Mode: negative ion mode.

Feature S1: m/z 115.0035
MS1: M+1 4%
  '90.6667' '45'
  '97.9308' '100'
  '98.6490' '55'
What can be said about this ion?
The ion is C4H3O4-. This scan alone may not settle the call. Some main peaks are unassigned, so the spectrum may be mixed. Observed at 56 s. Collision energy 35.

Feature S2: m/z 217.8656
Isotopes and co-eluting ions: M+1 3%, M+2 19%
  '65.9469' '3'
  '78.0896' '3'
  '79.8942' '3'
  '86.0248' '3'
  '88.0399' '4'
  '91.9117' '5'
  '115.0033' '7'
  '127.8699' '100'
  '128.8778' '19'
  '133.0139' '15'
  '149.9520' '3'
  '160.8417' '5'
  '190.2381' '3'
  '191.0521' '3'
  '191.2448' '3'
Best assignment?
Likely inorganic or metal-containing ion. (p = 0.80). Observed at 61 s. Collision energy 35.

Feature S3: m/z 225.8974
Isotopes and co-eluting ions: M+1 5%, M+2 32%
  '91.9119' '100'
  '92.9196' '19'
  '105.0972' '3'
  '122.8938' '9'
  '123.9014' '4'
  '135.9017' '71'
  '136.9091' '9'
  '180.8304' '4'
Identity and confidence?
Likely inorganic or metal-containing ion. (p = 0.80). Observed at 58 s. Collision energy 35.

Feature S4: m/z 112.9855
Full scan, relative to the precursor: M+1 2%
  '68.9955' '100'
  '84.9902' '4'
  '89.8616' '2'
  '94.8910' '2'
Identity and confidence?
Likely Trifluoroacetic acid, O=C(O)C(F)(F)F (C2HF3O2, [M-H]-). Class: Carboxylic acids and derivatives. (p = 0.79). Observed at 57 s. Collision energy 35.
Possible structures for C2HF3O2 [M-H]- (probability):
  Trifluoroacetic acid, O=C(O)C(F)(F)F (79%)
  something else (21%)
Fragment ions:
  68.9955 CF3-

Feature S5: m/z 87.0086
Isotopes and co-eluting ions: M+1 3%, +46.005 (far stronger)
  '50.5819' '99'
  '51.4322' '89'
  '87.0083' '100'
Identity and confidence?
Ion formula probably C3H3O3-. Another ion of the same compound would help confirm this. Observed at 59 s. Collision energy 35.

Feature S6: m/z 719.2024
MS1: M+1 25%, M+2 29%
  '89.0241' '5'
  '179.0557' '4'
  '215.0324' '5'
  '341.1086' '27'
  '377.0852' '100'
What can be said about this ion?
Candidate ion formulas, none certain: C24H44ClO22- 0.34. Observed at 50 s. Collision energy 35.

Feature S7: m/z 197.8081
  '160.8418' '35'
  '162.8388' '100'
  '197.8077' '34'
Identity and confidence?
Likely inorganic or metal-containing ion. This scan alone may not settle the call. (p = 0.78). Observed at 55 s. Collision energy 35.

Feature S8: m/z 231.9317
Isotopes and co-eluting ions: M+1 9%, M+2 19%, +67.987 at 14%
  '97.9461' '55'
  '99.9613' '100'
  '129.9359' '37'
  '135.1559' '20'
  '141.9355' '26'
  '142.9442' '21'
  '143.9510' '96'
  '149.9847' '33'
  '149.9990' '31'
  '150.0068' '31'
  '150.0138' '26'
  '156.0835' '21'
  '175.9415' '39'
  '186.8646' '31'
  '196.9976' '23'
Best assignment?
Likely inorganic or metal-containing ion. (p = 0.65). Observed at 60 s. Collision energy 35.

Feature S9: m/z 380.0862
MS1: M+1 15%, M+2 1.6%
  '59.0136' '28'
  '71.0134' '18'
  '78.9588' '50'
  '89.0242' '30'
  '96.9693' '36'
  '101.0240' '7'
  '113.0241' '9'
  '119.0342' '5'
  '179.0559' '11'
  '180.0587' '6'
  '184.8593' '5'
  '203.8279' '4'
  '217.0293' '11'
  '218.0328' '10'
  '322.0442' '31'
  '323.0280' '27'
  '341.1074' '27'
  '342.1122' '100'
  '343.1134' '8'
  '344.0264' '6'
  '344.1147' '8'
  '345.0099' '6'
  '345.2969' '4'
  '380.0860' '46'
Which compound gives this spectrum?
No confident match or formula. Observed at 50 s. Collision energy 35.

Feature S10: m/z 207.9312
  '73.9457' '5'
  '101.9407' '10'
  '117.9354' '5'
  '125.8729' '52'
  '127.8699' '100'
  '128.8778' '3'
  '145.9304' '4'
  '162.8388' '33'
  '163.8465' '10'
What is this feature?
Likely inorganic or metal-containing ion. (p = 0.80) The spectrum may be mixed. Observed at 59 s. Collision energy 35.

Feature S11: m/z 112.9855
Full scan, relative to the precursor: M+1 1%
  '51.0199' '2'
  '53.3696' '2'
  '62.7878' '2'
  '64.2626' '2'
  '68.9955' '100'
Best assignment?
Likely Trifluoroacetic acid, O=C(O)C(F)(F)F (C2HF3O2, [M-H]-). Class: Carboxylic acids and derivatives. This scan alone may not settle the call. (p = 0.77). Observed at 52 s. Collision energy 35.
Possible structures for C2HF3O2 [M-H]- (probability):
  Trifluoroacetic acid, O=C(O)C(F)(F)F (77%)
  something else (23%)
Fragment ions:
  68.9955 CF3-

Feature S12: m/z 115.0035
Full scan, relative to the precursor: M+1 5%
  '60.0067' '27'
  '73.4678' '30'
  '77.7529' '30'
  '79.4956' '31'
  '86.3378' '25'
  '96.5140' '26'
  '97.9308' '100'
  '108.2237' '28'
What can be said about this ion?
The ion is C4H3O4-. This scan alone may not settle the call. Some main peaks are unassigned, so the spectrum may be mixed. Observed at 61 s. Collision energy 35.

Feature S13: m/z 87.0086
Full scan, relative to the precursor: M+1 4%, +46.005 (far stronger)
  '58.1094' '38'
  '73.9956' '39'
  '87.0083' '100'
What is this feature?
Ion formula probably C3H3O3-. Another ion of the same compound would help confirm this. Observed at 54 s. Collision energy 35.

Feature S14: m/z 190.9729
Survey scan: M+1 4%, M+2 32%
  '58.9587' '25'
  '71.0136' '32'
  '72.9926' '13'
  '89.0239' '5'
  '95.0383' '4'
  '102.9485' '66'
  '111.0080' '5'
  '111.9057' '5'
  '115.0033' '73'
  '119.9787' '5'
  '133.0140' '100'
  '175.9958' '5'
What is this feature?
The ion is C3H5NaO6P-. Another ion of the same compound would help confirm this. Some main peaks are unassigned, so the spectrum may be mixed. Observed at 56 s. Collision energy 35.

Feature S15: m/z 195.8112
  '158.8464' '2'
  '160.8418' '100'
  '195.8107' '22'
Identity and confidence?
Likely inorganic or metal-containing ion. (p = 0.80). Observed at 53 s. Collision energy 35.

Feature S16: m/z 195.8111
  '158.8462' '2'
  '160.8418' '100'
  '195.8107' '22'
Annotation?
Likely inorganic or metal-containing ion. (p = 0.80). Observed at 57 s. Collision energy 35.

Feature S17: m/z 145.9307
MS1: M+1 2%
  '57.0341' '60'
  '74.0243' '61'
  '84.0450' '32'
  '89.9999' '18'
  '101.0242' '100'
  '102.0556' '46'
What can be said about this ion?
Not annotated. Observed at 61 s. Collision energy 35.

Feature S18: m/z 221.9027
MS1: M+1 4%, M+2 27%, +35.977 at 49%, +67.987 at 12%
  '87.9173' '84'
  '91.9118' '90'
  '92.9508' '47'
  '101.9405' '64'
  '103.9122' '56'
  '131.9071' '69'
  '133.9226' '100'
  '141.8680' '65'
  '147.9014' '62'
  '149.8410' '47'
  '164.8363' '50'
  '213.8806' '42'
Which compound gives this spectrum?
Likely inorganic or metal-containing ion. (p = 0.65). Observed at 61 s. Collision energy 35.

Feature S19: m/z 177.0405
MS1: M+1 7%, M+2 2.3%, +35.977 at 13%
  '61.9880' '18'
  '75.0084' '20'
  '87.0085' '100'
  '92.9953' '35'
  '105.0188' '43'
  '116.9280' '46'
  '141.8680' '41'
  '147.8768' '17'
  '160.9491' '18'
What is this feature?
The ion is C6H9O6-. Some main peaks are unassigned, so the spectrum may be mixed. Observed at 52 s. Collision energy 35.

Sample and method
Sample origin: Vibrio cholerae
Mass spectrometer: Thermo Fusion Orbitrap
Strain: N16961 background
Method: rp neg
Material: bacterial cells
This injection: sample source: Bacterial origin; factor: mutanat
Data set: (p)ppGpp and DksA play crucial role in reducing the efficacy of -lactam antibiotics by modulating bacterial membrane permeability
